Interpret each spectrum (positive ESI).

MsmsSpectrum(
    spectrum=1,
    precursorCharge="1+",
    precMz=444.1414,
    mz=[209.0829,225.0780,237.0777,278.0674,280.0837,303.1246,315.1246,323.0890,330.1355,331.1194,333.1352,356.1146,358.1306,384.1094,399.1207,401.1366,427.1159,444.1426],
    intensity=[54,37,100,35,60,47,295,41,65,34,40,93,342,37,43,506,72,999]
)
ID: Reads as metal adduct ion. Estimated probability 0.58. It comes off at 148 s.

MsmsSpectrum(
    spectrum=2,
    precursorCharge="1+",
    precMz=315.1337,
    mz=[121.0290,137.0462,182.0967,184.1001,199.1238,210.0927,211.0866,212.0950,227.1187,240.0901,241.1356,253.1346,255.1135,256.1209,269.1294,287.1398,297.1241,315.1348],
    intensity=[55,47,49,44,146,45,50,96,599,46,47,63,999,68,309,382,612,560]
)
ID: [M+H]+ of C17H18N2O4; a weak lead is C=CC1=C(C)C(=O)NC1=Cc1[nH]c(C=O)c(CCC(=O)O)c1C or something close to it. Estimated probability 0.52. It comes off at 150 s.
Chance of each structure for C17H18N2O4 [M+H]+: C=CC1=C(C)C(=O)NC1=Cc1[nH]c(C=O)c(CCC(=O)O)c1C 41%; C=CC1=C(C)C(=Cc2[nH]c(C=O)c(CCC(=O)O)c2C)NC1=O 23%; not listed 36%
Peak assignments: 315.1348 = C17H19N2O4+ (precursor); 297.1241 = C17H17N2O3+ loss of H2O; 287.1398 = C16H19N2O3+ loss of CO; 269.1294 = C16H17N2O2+ loss of CH2O2; 255.1135 = C15H15N2O2+ loss of C2H4O2; 253.1346 = C16H17N2O+ loss of CH2O3; 241.1356 = C15H17N2O+ loss of C2H2O3; 227.1187 = C14H15N2O+ loss of C3H4O3; 210.0927 = C14H12NO+; 199.1238 = C13H15N2+; 182.0967 = C13H12N+; 121.0290 = C7H5O2+

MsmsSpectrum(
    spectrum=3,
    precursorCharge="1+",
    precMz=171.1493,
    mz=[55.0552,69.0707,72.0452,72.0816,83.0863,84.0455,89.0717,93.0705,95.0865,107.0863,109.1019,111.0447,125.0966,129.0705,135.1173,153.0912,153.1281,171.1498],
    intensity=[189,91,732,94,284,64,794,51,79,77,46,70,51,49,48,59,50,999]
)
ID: Ion C9H19N2O+, likely [M+H]+ of C9H18N2O; structure open. Estimated probability 0.86. It comes off at 151 s.
Chance of each structure for C9H18N2O [M+H]+: 3-Cyclohexyl-1,1-dimethylurea, CN(C)C(=O)NC1CCCCC1 38%; not listed 62%
Peak assignments: 171.1498 = C9H19N2O+ (precursor); 125.0966 = C8H13O+ loss of CH6N2; 109.1019 = C8H13+ loss of CH6N2O; 107.0863 = C8H11+ loss of CH8N2O; 95.0865 = C7H11+ loss of C2H8N2O; 93.0705 = C7H9+ loss of C2H10N2O; 89.0717 = C3H9N2O+ loss of C6H10; 84.0455 = C4H6NO+ loss of C5H13N; 83.0863 = C6H11+ loss of C3H8N2O; 72.0816 = C4H10N+ loss of C5H9NO; 72.0452 = C3H6NO+ loss of C6H13N; 69.0707 = C5H9+; 55.0552 = C4H7+

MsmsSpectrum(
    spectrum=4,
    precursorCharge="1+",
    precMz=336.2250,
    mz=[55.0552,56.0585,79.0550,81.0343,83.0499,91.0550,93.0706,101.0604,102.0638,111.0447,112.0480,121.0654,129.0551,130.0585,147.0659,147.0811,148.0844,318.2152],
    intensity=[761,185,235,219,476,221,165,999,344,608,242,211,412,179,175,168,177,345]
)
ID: Composition C20H31O4+; not identified further. The selected precursor is its M+1 isotope peak. Estimated probability 0.96. It comes off at 151 s.

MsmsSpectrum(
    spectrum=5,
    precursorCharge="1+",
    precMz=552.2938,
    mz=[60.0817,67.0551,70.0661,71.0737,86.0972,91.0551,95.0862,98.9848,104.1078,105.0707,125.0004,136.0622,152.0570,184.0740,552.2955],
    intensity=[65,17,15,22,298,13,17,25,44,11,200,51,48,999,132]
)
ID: Ranked ion formulas (unconfirmed): C25H47NO10P+, score 0.51; C30H43NNaO7+, score 0.39; C27H47KNO8+, score 0.09. Under C25H47NO10P+: main product ions: 184.0740 C5H15NO4P+, 152.0570 C4H10NO5+, 136.0622 C4H10NO4+, 125.0004 C2H6O4P+, 104.1078 C5H14NO+, 86.0972 C5H12N+, 60.0817 C3H10N+. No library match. It comes off at 151 s.

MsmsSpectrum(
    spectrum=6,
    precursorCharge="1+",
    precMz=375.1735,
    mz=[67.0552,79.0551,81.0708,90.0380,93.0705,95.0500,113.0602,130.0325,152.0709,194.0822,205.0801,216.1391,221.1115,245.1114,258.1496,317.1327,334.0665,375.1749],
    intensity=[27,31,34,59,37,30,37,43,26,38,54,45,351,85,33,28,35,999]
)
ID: Ranked ion formulas (unconfirmed): C20H27N2O3S+, score 0.65. Top candidate: [M+H]+ of C20H26N2O3S. Under C20H27N2O3S+: main product ions: 317.1327 C17H21N2O2S+, 258.1496 C16H20NO2+, 245.1114 C14H17N2S+, 221.1115 C12H17N2S+, 216.1391 C14H18NO+, 205.0801 C11H13N2S+, 194.0822 C10H12NO3+, 152.0709 C8H10NO2+, 130.0325 C5H8NOS+, 113.0602 C6H9O2+, 95.0500 C6H7O+, 93.0705 C7H9+, 90.0380 C3H8NS+, 81.0708 C6H9+, 79.0551 C6H7+, 67.0552 C5H7+. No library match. It comes off at 152 s.

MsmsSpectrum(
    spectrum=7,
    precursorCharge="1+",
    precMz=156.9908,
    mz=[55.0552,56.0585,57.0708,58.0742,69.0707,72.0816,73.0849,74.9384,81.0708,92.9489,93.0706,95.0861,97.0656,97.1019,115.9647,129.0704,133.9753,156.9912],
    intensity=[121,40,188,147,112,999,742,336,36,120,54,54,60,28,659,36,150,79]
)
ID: No formula scored well. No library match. It comes off at 152 s.

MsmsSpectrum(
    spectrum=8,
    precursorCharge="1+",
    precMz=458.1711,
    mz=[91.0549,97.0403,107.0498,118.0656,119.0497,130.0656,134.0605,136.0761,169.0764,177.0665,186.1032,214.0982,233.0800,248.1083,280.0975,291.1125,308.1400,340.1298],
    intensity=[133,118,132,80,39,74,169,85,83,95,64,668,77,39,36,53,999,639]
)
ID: Ion C26H24N3O5+, likely [M+H]+ of C26H23N3O5; structure open. Estimated probability 0.70. It comes off at 152 s.
Peak assignments: 340.1298 = C18H18N3O4+; 308.1400 = C18H18N3O2+; 214.0982 = C12H12N3O+; 186.1032 = C11H12N3+; 177.0665 = C9H9N2O2+; 169.0764 = C11H9N2+; 136.0761 = C8H10NO+; 134.0605 = C8H8NO+; 130.0656 = C9H8N+; 118.0656 = C8H8N+; 107.0498 = C7H7O+; 97.0403 = C4H5N2O+; 91.0549 = C7H7+

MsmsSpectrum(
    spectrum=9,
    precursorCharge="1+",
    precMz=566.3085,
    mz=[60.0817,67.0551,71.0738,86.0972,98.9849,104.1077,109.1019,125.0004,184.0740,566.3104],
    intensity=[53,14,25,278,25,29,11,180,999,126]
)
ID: Best ion formula, uncertain: C24H50NNaO10P+. Another ion of the same compound would help confirm this. Estimated probability 0.78. It comes off at 153 s.
Peak assignments: 566.3104 = C24H50NNaO10P+ (precursor); 86.0972 = C5H12N+; 60.0817 = C3H10N+

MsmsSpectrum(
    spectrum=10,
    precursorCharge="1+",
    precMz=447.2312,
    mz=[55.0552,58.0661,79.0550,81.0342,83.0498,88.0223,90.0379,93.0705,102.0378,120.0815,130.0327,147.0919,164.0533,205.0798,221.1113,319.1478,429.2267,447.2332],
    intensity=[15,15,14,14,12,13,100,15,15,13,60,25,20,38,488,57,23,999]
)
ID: Ranked ion formulas (unconfirmed): C24H35N2O4S+, score 0.60. Top candidate: [M+H]+ of C24H34N2O4S. Under C24H35N2O4S+: main product ions: 221.1113 C12H17N2S+, 205.0798 C11H13N2S+, 164.0533 C9H10NS+, 147.0919 C9H11N2+, 130.0327 C5H8NOS+, 90.0379 C3H8NS+. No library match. It comes off at 153 s.

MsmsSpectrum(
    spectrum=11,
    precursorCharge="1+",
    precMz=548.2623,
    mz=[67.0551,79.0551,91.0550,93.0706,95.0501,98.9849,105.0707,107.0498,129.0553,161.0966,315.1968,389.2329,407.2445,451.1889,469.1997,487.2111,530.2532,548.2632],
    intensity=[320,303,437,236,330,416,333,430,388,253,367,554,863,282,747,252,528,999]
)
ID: Best ion formula, uncertain: C25H43NO10P+. Estimated probability 0.75. It comes off at 154 s.
Peak assignments: 548.2632 = C25H43NO10P+ (precursor); 530.2532 = C25H41NO9P+ loss of H2O; 487.2111 = C23H36O9P+ loss of C2H7NO; 469.1997 = C23H34O8P+ loss of C2H9NO2; 451.1889 = C23H32O7P+ loss of C2H11NO3; 407.2445 = C23H35O6+; 315.1968 = C20H27O3+; 161.0966 = C11H13O+; 129.0553 = C6H9O3+; 107.0498 = C7H7O+; 105.0707 = C8H9+; 98.9849 = H4O4P+; 95.0501 = C6H7O+; 93.0706 = C7H9+; 91.0550 = C7H7+; 79.0551 = C6H7+; 67.0551 = C5H7+

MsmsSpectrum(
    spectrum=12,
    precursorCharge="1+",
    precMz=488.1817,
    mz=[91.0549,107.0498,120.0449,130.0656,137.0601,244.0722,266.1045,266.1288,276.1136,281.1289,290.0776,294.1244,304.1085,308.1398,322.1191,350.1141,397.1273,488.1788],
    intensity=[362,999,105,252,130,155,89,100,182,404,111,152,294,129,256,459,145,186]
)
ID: Ion C27H26N3O6+, likely [M+H]+ of C27H25N3O6; structure open. Estimated probability 0.72. It comes off at 154 s.
Peak assignments: 488.1788 = C27H26N3O6+ (precursor); 350.1141 = C19H16N3O4+; 322.1191 = C18H16N3O3+; 308.1398 = C18H18N3O2+; 304.1085 = C18H14N3O2+; 294.1244 = C17H16N3O2+; 290.0776 = C13H12N3O5+; 281.1289 = C17H17N2O2+; 276.1136 = C17H14N3O+; 266.1288 = C13H18N2O4+•; 266.1045 = C13H16NO5+; 244.0722 = C12H10N3O3+; 137.0601 = C8H9O2+; 130.0656 = C9H8N+; 120.0449 = C7H6NO+; 107.0498 = C7H7O+; 91.0549 = C7H7+

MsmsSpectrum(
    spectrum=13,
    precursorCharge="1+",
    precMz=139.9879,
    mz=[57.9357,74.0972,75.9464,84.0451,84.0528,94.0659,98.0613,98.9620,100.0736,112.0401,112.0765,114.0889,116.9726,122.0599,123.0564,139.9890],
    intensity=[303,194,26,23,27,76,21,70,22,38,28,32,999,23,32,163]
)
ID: Reads as inorganic or metal-containing ion. This scan alone may not settle the call. Estimated probability 0.78. It comes off at 155 s.

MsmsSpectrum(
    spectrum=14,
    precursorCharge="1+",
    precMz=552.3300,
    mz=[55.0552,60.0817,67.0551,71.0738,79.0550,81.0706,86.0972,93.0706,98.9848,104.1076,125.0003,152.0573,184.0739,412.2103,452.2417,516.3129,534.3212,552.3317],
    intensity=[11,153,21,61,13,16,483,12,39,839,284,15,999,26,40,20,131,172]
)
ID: A weak lead: LPC 18:2;O2, C26H50NO9P, [M+H]+. Estimated probability 0.90. It comes off at 156 s.
Peak assignments: 552.3317 = C26H51NO9P+ (precursor); 534.3212 = C26H49NO8P+ loss of H2O; 452.2417 = C20H39NO8P+; 184.0739 = C5H15NO4P+; 125.0003 = C2H6O4P+; 104.1076 = C5H14NO+; 86.0972 = C5H12N+; 60.0817 = C3H10N+

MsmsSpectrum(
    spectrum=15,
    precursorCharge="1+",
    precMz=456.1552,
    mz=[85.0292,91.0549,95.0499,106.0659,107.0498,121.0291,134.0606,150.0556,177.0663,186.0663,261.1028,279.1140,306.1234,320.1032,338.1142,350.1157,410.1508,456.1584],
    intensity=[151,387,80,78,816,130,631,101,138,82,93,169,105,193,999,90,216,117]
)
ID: Best ion formula, uncertain: C26H22N3O5+. Estimated probability 0.86. It comes off at 157 s.
Peak assignments: 456.1584 = C26H22N3O5+ (precursor); 410.1508 = C25H20N3O3+ loss of CH2O2; 350.1157 = C19H16N3O4+; 338.1142 = C18H16N3O4+; 279.1140 = C17H15N2O2+; 261.1028 = C17H13N2O+; 177.0663 = C9H9N2O2+; 150.0556 = C8H8NO2+; 134.0606 = C8H8NO+; 121.0291 = C7H5O2+; 107.0498 = C7H7O+; 106.0659 = C7H8N+; 95.0499 = C6H7O+; 91.0549 = C7H7+; 85.0292 = C4H5O2+

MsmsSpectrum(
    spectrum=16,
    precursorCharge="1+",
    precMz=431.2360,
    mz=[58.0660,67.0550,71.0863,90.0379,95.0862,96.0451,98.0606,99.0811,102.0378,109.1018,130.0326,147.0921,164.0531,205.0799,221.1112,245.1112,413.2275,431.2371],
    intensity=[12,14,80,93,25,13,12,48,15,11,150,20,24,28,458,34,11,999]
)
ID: Ranked ion formulas (unconfirmed): C24H35N2O3S+, score 0.79. Top candidate: [M+H]+ of C24H34N2O3S. Under C24H35N2O3S+: peaks explained: 245.1112 C14H17N2S+, 221.1112 C12H17N2S+, 205.0799 C11H13N2S+, 164.0531 C9H10NS+, 147.0921 C9H11N2+, 130.0326 C5H8NOS+, 99.0811 C6H11O+, 95.0862 C7H11+, 90.0379 C3H8NS+, 71.0863 C5H11+. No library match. It comes off at 157 s.

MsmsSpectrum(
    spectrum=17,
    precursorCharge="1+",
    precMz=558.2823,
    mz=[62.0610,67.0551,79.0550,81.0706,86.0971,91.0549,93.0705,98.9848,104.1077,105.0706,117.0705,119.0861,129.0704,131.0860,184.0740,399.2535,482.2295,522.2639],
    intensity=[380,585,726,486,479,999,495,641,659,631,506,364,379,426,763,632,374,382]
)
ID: Neutral losses: 2 H2O to 522.2639. Ranked ion formulas (unconfirmed): C27H45NO9P+, score 0.68. Top candidate: [M+H]+ of C27H44NO9P. Under C27H45NO9P+: main product ions: 522.2639 C27H41NO7P+, 399.2535 C18H40O7P+, 184.0740 C5H15NO4P+, 131.0860 C10H11+, 129.0704 C10H9+, 119.0861 C9H11+, 117.0705 C9H9+, 105.0706 C8H9+, 104.1077 C5H14NO+, 98.9848 H4O4P+, 93.0705 C7H9+, 91.0549 C7H7+, 86.0971 C5H12N+, 81.0706 C6H9+, 79.0550 C6H7+, 67.0551 C5H7+, 62.0610 C2H8NO+. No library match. It comes off at 158 s.

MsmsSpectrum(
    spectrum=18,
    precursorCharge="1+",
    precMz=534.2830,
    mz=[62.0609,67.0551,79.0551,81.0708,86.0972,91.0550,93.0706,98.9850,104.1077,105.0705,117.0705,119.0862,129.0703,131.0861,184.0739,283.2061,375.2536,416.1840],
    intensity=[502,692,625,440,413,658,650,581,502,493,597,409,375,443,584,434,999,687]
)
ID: Best ion formula, uncertain: C25H45NO9P+. Estimated probability 0.52. It comes off at 158 s.
Peak assignments: 416.1840 = C19H31NO7P+; 375.2536 = C23H35O4+; 184.0739 = C5H15NO4P+; 131.0861 = C10H11+; 129.0703 = C10H9+; 119.0862 = C9H11+; 117.0705 = C9H9+; 105.0705 = C8H9+; 104.1077 = C5H14NO+; 98.9850 = H4O4P+; 93.0706 = C7H9+; 91.0550 = C7H7+; 86.0972 = C5H12N+; 81.0708 = C6H9+; 79.0551 = C6H7+; 67.0551 = C5H7+; 62.0609 = C2H8NO+

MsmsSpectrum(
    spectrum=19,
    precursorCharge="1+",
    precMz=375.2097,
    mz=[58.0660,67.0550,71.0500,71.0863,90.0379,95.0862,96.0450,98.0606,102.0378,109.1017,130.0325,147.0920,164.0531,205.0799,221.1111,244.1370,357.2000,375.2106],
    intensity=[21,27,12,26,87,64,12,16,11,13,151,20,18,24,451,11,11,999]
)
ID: Ranked ion formulas (unconfirmed): C21H31N2O2S+, score 0.82. Top candidate: [M+H]+ of C21H30N2O2S. Under C21H31N2O2S+: peaks explained: 221.1111 C12H17N2S+, 205.0799 C11H13N2S+, 164.0531 C9H10NS+, 147.0920 C9H11N2+, 130.0325 C5H8NOS+, 95.0862 C7H11+, 90.0379 C3H8NS+, 71.0863 C5H11+, 67.0550 C5H7+, 58.0660 C3H8N+. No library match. It comes off at 159 s.

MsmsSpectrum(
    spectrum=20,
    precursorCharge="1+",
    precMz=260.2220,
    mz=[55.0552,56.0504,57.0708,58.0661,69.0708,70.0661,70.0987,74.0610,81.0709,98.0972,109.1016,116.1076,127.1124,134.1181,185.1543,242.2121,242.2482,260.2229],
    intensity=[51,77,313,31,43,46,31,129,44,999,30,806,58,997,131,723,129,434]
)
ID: [M+H]+ of C14H29NO3; best candidate, uncertain: N,N-bis(2-hydroxypropyl)octanamide, CCCCCCCC(=O)N(CC(C)O)CC(C)O. Estimated probability 0.66. It comes off at 159 s.
Chance of each structure for C14H29NO3 [M+H]+: N,N-bis(2-hydroxypropyl)octanamide, CCCCCCCC(=O)N(CC(C)O)CC(C)O 66%; not listed 34%
Peak assignments: 260.2229 = C14H30NO3+ (precursor); 242.2121 = C14H28NO2+ loss of H2O; 185.1543 = C11H21O2+ loss of C3H9NO; 134.1181 = C6H16NO2+; 127.1124 = C8H15O+; 116.1076 = C6H14NO+; 98.0972 = C6H12N+; 81.0709 = C6H9+; 74.0610 = C3H8NO+; 70.0661 = C4H8N+; 69.0708 = C5H9+; 57.0708 = C4H9+; 56.0504 = C3H6N+; 55.0552 = C4H7+

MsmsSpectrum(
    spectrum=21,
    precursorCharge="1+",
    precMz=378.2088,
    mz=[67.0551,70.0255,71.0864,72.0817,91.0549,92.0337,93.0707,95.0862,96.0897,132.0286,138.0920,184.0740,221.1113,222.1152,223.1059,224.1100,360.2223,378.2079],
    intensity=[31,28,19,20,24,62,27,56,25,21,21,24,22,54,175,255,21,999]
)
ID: Small ions: 138.0920 C8H12NO+, 95.0862 C7H11+, 93.0707 C7H9+, 91.0549 C7H7+, 72.0817 C4H10N+, 71.0864 C5H11+, 67.0551 C5H7+. No formula scored well. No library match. It comes off at 161 s.

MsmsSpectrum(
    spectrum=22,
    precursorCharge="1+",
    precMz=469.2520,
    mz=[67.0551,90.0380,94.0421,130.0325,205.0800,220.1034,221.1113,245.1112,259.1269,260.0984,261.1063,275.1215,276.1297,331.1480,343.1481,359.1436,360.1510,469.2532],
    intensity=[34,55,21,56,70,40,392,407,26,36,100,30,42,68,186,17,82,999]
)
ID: Ranked ion formulas (unconfirmed): C27H37N2O3S+, score 0.65. Top candidate: [M+H]+ of C27H36N2O3S. Under C27H37N2O3S+: main product ions: 359.1436 C19H23N2O3S+, 343.1481 C19H23N2O2S+, 331.1480 C18H23N2O2S+, 261.1063 C14H17N2OS+, 259.1269 C15H19N2S+, 245.1112 C14H17N2S+, 221.1113 C12H17N2S+, 205.0800 C11H13N2S+, 130.0325 C5H8NOS+, 90.0380 C3H8NS+, 67.0551 C5H7+. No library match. It comes off at 162 s.

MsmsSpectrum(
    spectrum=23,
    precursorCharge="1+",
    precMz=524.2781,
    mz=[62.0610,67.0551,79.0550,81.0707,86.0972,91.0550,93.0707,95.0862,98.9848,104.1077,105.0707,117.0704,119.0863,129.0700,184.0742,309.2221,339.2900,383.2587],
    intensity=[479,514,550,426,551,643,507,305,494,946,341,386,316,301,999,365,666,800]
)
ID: Ranked ion formulas (unconfirmed): C27H43NO7P+, score 0.72. Top candidate: [M+H]+ of C27H42NO7P. Under C27H43NO7P+: assigned ions: 339.2900 C21H39O3+, 184.0742 C5H15NO4P+, 129.0700 C10H9+, 119.0863 C9H11+, 117.0704 C9H9+, 105.0707 C8H9+, 104.1077 C5H14NO+, 98.9848 H4O4P+, 95.0862 C7H11+, 93.0707 C7H9+, 91.0550 C7H7+, 86.0972 C5H12N+, 81.0707 C6H9+, 79.0550 C6H7+, 67.0551 C5H7+, 62.0610 C2H8NO+. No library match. It comes off at 163 s.

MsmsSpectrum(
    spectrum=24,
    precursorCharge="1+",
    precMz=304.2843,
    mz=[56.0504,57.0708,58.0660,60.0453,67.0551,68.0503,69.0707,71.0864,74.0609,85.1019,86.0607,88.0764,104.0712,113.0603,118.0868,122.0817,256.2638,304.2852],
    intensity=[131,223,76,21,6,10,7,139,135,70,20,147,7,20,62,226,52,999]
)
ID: Ion C17H38NO3+, likely [M+H]+ of C17H37NO3; structure open. Estimated probability 0.83. It comes off at 163 s.
Chance of each structure for C17H37NO3 [M+H]+: N,N-bis(2-hydroxyethyl)tridecan-1-amine oxide, CCCCCCCCCCCCC[N+]([O-])(CCO)CCO 49%; not listed 51%
Peak assignments: 304.2852 = C17H38NO3+ (precursor); 122.0817 = C4H12NO3+; 118.0868 = C5H12NO2+; 113.0603 = C6H9O2+; 88.0764 = C4H10NO+; 86.0607 = C4H8NO+; 85.1019 = C6H13+; 74.0609 = C3H8NO+; 71.0864 = C5H11+; 68.0503 = C4H6N+; 60.0453 = C2H6NO+; 58.0660 = C3H8N+; 57.0708 = C4H9+; 56.0504 = C3H6N+

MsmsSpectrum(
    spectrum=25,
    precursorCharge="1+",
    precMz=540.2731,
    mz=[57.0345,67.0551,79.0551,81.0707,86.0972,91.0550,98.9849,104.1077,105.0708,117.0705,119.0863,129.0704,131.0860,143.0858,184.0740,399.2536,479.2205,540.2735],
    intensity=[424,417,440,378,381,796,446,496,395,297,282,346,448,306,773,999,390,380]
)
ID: Ranked ion formulas (unconfirmed): C27H43NO8P+, score 0.84; C32H39NNaO5+, score 0.10. Top candidate: [M+H]+ of C27H42NO8P. Under C27H43NO8P+: main product ions: 479.2205 C25H36O7P+, 184.0740 C5H15NO4P+, 143.0858 C11H11+, 131.0860 C10H11+, 129.0704 C10H9+, 119.0863 C9H11+, 117.0705 C9H9+, 105.0708 C8H9+, 104.1077 C5H14NO+, 98.9849 H4O4P+, 91.0550 C7H7+, 86.0972 C5H12N+, 81.0707 C6H9+, 79.0551 C6H7+, 67.0551 C5H7+, 57.0345 C3H5O+. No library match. It comes off at 163 s.

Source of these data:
Organism or sample type: Mus musculus
Acquired on: Q Exactive Plus
Run details: treatment: influenza A virus infection; latitude and longitude as deposited: 35.19 N, 97.44 W; extract: methanol-water then dichloromethane-methanol; material: lung tissue; method: C8 reverse phase, positive polarity, ddMS2, Q Exactive Plus; health: influenza
Dataset: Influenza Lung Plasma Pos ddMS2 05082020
